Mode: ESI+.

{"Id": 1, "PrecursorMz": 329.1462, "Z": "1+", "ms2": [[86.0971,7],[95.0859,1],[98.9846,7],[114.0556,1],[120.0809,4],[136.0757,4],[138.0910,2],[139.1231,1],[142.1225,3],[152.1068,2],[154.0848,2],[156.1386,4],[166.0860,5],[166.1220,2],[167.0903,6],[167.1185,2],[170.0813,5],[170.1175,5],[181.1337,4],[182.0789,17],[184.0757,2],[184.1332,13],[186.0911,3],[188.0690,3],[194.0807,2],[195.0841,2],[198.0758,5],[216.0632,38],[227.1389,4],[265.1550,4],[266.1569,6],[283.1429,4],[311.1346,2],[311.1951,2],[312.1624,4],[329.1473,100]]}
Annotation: Likely formula C16H22N2O4 ([M+Na]+, ion C16H22N2NaO4+). A better scan would help confirm this. Estimated probability 0.80. It comes off at 4.7 min.
Assigned peaks: 329.1473 precursor | 283.1429 C15H20N2NaO2+ (loss of CH2O2) | 265.1550 C14H21N2O3+ (loss of C2HNaO) | 227.1389 C11H19N2O3+ (loss of C5H3NaO) | 216.0632 C10H11NNaO3+ (loss of C6H11NO) | 198.0758 C9H12NO4+ (loss of C7H10NNa) | 194.0807 C10H12NO3+ (loss of C6H10NNaO) | 188.0690 C9H11NNaO2+ (loss of C7H11NO2) | 186.0911 C12H12NO+ (loss of C4H10NNaO3) | 184.1332 C10H18NO2+ (loss of C6H4NNaO2) | 184.0757 C12H10NO+ (loss of C4H12NNaO3) | 182.0789 C7H13NNaO3+ (loss of C9H9NO) | 181.1337 C10H17N2O+ (loss of C6H5NaO3) | 170.1175 C9H16NO2+ (loss of C7H6NNaO2) | 170.0813 C8H12NO3+ (loss of C8H10NNaO) | 167.1185 C9H15N2O+ (loss of C7H7NaO3) | 166.1220 C10H16NO+ (loss of C6H6NNaO3) | 166.0860 C9H12NO2+ (loss of C7H10NNaO2) | 156.1386 C9H18NO+ (loss of C7H4NNaO3) | 154.0848 C6H13NNaO2+ (loss of C10H9NO2) | 152.1068 C9H14NO+ (loss of C7H8NNaO3) | 142.1225 C8H16NO+ (loss of C8H6NNaO3) | 138.0910 C8H12NO+ (loss of C8H10NNaO3) | 136.0757 C8H10NO+ (loss of C8H12NNaO3) | 120.0809 C8H10N+ | 86.0971 C5H12N+

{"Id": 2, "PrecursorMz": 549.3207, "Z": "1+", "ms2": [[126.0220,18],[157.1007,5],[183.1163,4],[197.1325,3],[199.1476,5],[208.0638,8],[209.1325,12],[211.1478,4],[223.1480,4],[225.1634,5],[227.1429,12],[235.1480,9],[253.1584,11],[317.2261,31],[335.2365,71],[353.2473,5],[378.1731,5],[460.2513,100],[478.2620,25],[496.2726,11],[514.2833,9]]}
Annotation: Ranked ion formulas (unconfirmed): C26H49N2O8S+ (score 0.75, explains 97%). Top candidate: [M+NH4]+ of C26H45NO8S. Assuming C26H49N2O8S+: fragment formulas: 514.2833 C26H44NO7S+, 496.2726 C26H42NO6S+, 478.2620 C26H40NO5S+, 460.2513 C26H38NO4S+, 317.2261 C16H33N2O2S+, 227.1429 C16H19O+, 225.1634 C17H21+, 208.0638 C7H14NO4S+, 199.1476 C15H19+, 157.1007 C12H13+, 126.0220 C2H8NO3S+. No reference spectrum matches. It comes off at 4.7 min.

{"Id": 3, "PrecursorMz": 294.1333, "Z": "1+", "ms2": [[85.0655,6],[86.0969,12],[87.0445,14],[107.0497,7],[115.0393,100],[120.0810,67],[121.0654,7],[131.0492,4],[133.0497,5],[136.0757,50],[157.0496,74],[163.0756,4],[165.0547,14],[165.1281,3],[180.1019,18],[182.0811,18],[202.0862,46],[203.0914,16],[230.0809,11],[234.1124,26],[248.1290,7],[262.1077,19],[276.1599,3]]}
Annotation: Likely COC(=O)CCC(=O)NC(Cc1ccccc1)C(=O)OC (C15H19NO5, [M+H]+). Estimated probability 0.70. It comes off at 5.1 min.
Candidates for C15H19NO5 [M+H]+, with the chance of each: COC(=O)CCC(=O)NC(Cc1ccccc1)C(=O)OC (0.70) | not listed (0.30)
Assigned peaks: 262.1077 C14H16NO4+ (loss of CH4O) | 248.1290 C14H18NO3+ (loss of CH2O2) | 234.1124 C13H16NO3+ (loss of C2H4O2) | 230.0809 C13H12NO3+ (loss of C2H8O2) | 202.0862 C12H12NO2+ (loss of C3H8O3) | 182.0811 C9H12NO3+ (loss of C6H8O2) | 180.1019 C10H14NO2+ from *NC(Cc1ccccc1)C(=O)OC | 165.0547 C9H9O3+ (loss of C6H11NO2) | 163.0756 C10H11O2+ from *C(Cc1ccccc1)C(=O)OC | 157.0496 C7H9O4+ (loss of C8H11NO) | 136.0757 C8H10NO+ (loss of C7H10O4) | 133.0497 C5H9O4+ (loss of C10H11NO) | 121.0654 C8H9O+ (loss of C7H11NO4) | 120.0810 C8H10N+ phenylalanine immonium | 115.0393 C5H7O3+ from *C(=O)CCC(=O)OC | 107.0497 C7H7O+ (loss of C8H13NO4) | 87.0445 C4H7O2+ from *CCC(=O)OC | 86.0969 C5H12N+ | 85.0655 C5H9O+

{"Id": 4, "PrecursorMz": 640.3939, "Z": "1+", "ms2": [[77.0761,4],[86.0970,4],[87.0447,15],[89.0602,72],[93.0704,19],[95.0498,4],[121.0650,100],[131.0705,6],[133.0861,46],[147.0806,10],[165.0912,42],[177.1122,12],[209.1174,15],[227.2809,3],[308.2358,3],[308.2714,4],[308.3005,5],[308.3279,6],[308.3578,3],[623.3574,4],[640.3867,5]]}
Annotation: Likely OCCOCCOCCOCCOCCOCCOCCOCCOCCOCCOCCOCCOc1ccccc1 (C30H54O13, [M+NH4]+). Estimated probability 0.74. It comes off at 5.2 min.
Candidates for C30H54O13 [M+NH4]+, with the chance of each: OCCOCCOCCOCCOCCOCCOCCOCCOCCOCCOCCOCCOc1ccccc1 (0.74) | not listed (0.26)
Assigned peaks: 640.3867 precursor | 209.1174 C12H17O3+ from *CCOCCOCCOc1ccccc1 | 177.1122 C8H17O4+ from *CCOCCOCCOCCO | 165.0912 C10H13O2+ from *CCOCCOc1ccccc1 | 147.0806 C10H11O+ | 133.0861 C6H13O3+ from *CCOCCOCCO | 131.0705 C6H11O3+ | 121.0650 C8H9O+ from *CCOc1ccccc1 | 95.0498 C6H7O+ from *Oc1ccccc1 | 93.0704 C7H9+ | 89.0602 C4H9O2+ from *CCOCCO | 87.0447 C4H7O2+

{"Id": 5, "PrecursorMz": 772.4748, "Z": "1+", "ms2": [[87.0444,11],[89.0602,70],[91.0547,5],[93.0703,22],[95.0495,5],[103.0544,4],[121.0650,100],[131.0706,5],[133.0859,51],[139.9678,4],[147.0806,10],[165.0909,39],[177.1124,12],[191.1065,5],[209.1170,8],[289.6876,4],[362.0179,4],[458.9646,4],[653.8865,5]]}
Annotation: Likely OCCOCCOCCOCCOCCOCCOCCOCCOCCOCCOCCOCCOCCOCCOCCOc1ccccc1 (C36H66O16, [M+NH4]+). Likely class: Phenol ethers. Estimated probability 0.72. It comes off at 5.3 min.
Candidates for C36H66O16 [M+NH4]+, with the chance of each: OCCOCCOCCOCCOCCOCCOCCOCCOCCOCCOCCOCCOCCOCCOCCOc1ccccc1 (0.72) | not listed (0.28)
Assigned peaks: 209.1170 C12H17O3+ from *CCOCCOCCOc1ccccc1 | 191.1065 C12H15O2+ | 177.1124 C8H17O4+ from *CCOCCOCCOCCO | 165.0909 C10H13O2+ from *CCOCCOc1ccccc1 | 147.0806 C10H11O+ | 133.0859 C6H13O3+ from *CCOCCOCCO | 131.0706 C6H11O3+ | 121.0650 C8H9O+ from *CCOc1ccccc1 | 103.0544 C8H7+ | 95.0495 C6H7O+ from *Oc1ccccc1 | 93.0703 C7H9+ | 91.0547 C7H7+ | 89.0602 C4H9O2+ from *CCOCCO | 87.0444 C4H7O2+

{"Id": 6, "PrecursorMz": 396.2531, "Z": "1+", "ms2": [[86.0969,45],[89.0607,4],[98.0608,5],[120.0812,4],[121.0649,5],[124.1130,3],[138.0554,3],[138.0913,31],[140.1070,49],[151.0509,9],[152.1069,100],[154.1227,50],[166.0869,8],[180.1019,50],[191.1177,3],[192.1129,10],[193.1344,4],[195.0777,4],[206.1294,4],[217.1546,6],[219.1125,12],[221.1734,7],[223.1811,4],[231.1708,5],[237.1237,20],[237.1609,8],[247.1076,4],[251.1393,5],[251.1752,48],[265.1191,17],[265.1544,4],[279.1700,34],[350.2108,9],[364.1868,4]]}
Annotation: Tentative composition C25H34NO3+. Estimated probability 0.70. It comes off at 5.3 min.
Assigned peaks: 350.2108 C23H28NO2+ (loss of C2H6O) | 180.1019 C10H14NO2+ | 166.0869 C9H12NO2+ | 154.1227 C9H16NO+ | 152.1069 C9H14NO+ | 140.1070 C8H14NO+ | 138.0913 C8H12NO+ | 121.0649 C8H9O+ | 120.0812 C8H10N+ | 98.0608 C5H8NO+ | 86.0969 C5H12N+

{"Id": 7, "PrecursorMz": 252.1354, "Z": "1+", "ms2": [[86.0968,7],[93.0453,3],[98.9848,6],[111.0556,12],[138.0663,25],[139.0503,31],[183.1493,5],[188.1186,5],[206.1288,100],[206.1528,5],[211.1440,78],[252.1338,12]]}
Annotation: Tentative composition C12H18N3O3+. Estimated probability 0.63. It comes off at 5.3 min.
Assigned peaks: 252.1338 precursor | 206.1288 C11H16N3O+ (loss of CH2O2) | 188.1186 C11H14N3+ (loss of CH2O2 + H2O) | 139.0503 C6H7N2O2+ (loss of C6H11NO) | 138.0663 C6H8N3O+ (loss of C6H10O2) | 111.0556 C5H7N2O+ (loss of C7H11NO2) | 86.0968 C5H12N+ (loss of C7H6N2O3)

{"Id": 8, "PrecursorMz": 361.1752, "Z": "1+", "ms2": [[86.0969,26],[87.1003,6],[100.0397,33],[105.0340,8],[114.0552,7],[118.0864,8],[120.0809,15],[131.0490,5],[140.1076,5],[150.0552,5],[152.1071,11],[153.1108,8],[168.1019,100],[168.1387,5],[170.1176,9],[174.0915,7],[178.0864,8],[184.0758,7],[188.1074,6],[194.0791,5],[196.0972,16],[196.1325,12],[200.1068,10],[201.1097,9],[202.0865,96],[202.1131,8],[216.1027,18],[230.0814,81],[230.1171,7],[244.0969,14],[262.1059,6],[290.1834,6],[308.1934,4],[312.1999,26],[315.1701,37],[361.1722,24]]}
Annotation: Likely formula C19H24N2O5 ([M+H]+, ion C19H25N2O5+). Estimated probability 0.83. It comes off at 5.4 min.
Assigned peaks: 361.1722 precursor | 315.1701 C18H23N2O3+ (loss of CH2O2) | 244.0969 C14H14NO3+ (loss of C5H11NO2) | 230.1171 C14H16NO2+ (loss of C5H9NO3) | 230.0814 C13H12NO3+ (loss of C6H13NO2) | 216.1027 C13H14NO2+ (loss of C6H11NO3) | 202.0865 C12H12NO2+ (loss of C7H13NO3) | 200.1068 C13H14NO+ (loss of C6H11NO4) | 196.1325 C11H18NO2+ (loss of C8H7NO3) | 196.0972 C10H14NO3+ (loss of C9H11NO2) | 188.1074 C12H14NO+ (loss of C7H11NO4) | 184.0758 C12H10NO+ (loss of C7H15NO4) | 178.0864 C10H12NO2+ (loss of C9H13NO3) | 174.0915 C11H12NO+ (loss of C8H13NO4) | 170.1176 C9H16NO2+ (loss of C10H9NO3) | 168.1387 C10H18NO+ (loss of C9H7NO4) | 168.1019 C9H14NO2+ (loss of C10H11NO3) | 152.1071 C9H14NO+ | 150.0552 C8H8NO2+ | 140.1076 C8H14NO+ | 131.0490 C9H7O+ | 120.0809 C8H10N+ | 118.0864 C5H12NO2+ | 114.0552 C5H8NO2+ | 105.0340 C7H5O+ | 100.0397 C4H6NO2+ | 86.0969 C5H12N+

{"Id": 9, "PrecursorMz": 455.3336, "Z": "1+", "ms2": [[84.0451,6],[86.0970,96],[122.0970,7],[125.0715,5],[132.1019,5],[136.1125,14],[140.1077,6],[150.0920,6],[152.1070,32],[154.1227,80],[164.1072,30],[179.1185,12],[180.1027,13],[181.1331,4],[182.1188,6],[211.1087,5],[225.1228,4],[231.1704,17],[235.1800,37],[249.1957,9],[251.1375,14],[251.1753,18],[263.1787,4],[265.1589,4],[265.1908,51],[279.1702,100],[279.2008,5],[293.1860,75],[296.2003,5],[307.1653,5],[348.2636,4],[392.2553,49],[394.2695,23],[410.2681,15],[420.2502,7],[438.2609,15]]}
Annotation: Fragments with one fitting formula: 164.1072 C10H14NO+, 150.0920 C9H12NO+, 140.1077 C8H14NO+, 136.1125 C9H14N+, 125.0715 C6H9N2O+, 122.0970 C8H12N+, 86.0970 C5H12N+, 84.0451 C4H6NO+. Often a marker: 86.0970 (leucine or isoleucine immonium); isomers are possible. No formula scored well. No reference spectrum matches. It comes off at 5.6 min.

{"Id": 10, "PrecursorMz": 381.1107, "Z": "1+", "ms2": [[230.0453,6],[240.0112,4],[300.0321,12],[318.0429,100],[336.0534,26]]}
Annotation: Neutral losses: C2H7N to 336.0534. Ranked ion formulas (unconfirmed): C17H21N2O6S+ (score 0.50, explains 95%). Top candidate: [M+H]+ of C17H20N2O6S. Assuming C17H21N2O6S+: fragments: 336.0534 C15H14NO6S+, 318.0429 C15H12NO5S+, 300.0321 C15H10NO4S+, 230.0453 C12H8NO4+. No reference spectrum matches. It comes off at 5.6 min.

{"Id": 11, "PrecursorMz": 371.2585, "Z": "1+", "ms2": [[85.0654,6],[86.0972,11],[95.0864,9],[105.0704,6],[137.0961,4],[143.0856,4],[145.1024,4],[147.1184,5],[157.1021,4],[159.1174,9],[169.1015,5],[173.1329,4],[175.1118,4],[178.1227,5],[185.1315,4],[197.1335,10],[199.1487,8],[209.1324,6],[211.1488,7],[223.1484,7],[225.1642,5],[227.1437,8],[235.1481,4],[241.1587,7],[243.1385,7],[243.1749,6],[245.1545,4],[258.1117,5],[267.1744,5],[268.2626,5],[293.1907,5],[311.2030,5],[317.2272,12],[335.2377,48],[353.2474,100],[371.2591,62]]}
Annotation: Neutral losses: H2O to 353.2474, 2 H2O to 335.2377, 3 H2O to 317.2272. Fragments with one fitting formula: 159.1174 C12H15+, 105.0704 C8H9+, 95.0864 C7H11+, 86.0972 C5H12N+, 85.0654 C5H9O+. No formula scored well. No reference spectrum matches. It comes off at 5.6 min.

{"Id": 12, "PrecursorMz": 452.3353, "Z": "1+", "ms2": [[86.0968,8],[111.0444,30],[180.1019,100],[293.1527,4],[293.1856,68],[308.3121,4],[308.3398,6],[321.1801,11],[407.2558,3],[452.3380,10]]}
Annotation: Fragments with one fitting formula: 111.0444 C6H7O2+, 86.0968 C5H12N+. No formula scored well. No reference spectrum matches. It comes off at 5.6 min.

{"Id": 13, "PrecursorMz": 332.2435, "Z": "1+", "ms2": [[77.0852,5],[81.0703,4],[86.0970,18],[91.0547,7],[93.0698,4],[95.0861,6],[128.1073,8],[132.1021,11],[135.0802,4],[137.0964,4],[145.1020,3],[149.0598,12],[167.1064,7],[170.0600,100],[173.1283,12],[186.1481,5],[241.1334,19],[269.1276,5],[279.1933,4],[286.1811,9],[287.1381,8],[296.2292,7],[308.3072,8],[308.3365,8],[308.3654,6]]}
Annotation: Tentative composition C17H34NO5+. It comes off at 5.8 min.

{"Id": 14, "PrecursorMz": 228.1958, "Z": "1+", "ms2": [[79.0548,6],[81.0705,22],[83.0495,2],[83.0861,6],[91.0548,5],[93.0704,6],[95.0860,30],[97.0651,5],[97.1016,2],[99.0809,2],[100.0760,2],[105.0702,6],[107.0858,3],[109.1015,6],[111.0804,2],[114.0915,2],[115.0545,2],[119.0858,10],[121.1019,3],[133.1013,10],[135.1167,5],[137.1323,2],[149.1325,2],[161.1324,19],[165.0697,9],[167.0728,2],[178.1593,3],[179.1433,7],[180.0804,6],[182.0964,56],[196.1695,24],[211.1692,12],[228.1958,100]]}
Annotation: Likely formula C13H25NO2 ([M+H]+, ion C13H26NO2+). Estimated probability 0.84. It comes off at 5.9 min.
Assigned peaks: 228.1958 precursor | 211.1692 C13H23O2+ (loss of NH3) | 196.1695 C12H22NO+ (loss of CH4O) | 179.1433 C12H19O+ (loss of CH7NO) | 178.1593 C12H20N+ (loss of CH6O2) | 161.1324 C12H17+ (loss of CH9NO2) | 137.1323 C10H17+ (loss of C3H9NO2) | 135.1167 C10H15+ (loss of C3H11NO2) | 133.1013 C10H13+ (loss of C3H13NO2) | 121.1019 C9H13+ (loss of C4H13NO2) | 119.0858 C9H11+ (loss of C4H15NO2) | 109.1015 C8H13+ (loss of C5H13NO2) | 107.0858 C8H11+ (loss of C5H15NO2) | 105.0702 C8H9+ (loss of C5H17NO2) | 99.0809 C6H11O+ (loss of C7H15NO) | 97.0651 C6H9O+ (loss of C7H17NO) | 95.0860 C7H11+ (loss of C6H15NO2) | 93.0704 C7H9+ (loss of C6H17NO2) | 91.0548 C7H7+ (loss of C6H19NO2) | 83.0861 C6H11+ (loss of C7H15NO2) | 81.0705 C6H9+ (loss of C7H17NO2) | 79.0548 C6H7+ (loss of C7H19NO2)

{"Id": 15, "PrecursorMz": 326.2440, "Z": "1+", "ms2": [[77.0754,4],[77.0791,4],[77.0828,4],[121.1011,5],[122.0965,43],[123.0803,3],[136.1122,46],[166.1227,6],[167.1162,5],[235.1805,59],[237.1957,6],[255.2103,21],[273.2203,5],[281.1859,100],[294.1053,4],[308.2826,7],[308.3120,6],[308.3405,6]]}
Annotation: Neutral losses: C2H7N to 281.1859, C3H9NO2 to 235.1805. Fragments with one fitting formula: 136.1122 C9H14N+, 122.0965 C8H12N+, 121.1011 C9H13+. Ranked ion formulas (unconfirmed): C17H32N3O3+ (score 0.25, explains 65%). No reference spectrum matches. It comes off at 5.9 min.

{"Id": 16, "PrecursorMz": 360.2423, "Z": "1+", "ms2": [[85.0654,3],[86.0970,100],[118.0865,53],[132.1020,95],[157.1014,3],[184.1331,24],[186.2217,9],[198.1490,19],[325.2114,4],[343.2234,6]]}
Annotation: Fragments with one fitting formula: 118.0865 C5H12NO2+, 86.0970 C5H12N+. Often a marker: 86.0970 (leucine or isoleucine immonium); isomers are possible. No formula scored well. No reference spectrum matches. It comes off at 6.0 min.

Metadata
Source: Alteromonas
MS platform: Q Exactive
Genotype: wild type
Extract: PPL SPE, acidified to pH 2
Method: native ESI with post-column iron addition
Medium: iron-free medium
Dataset: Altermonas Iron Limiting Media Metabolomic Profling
Keywords: Altermonas, Petrobactin, Siderophores, Metabolomics
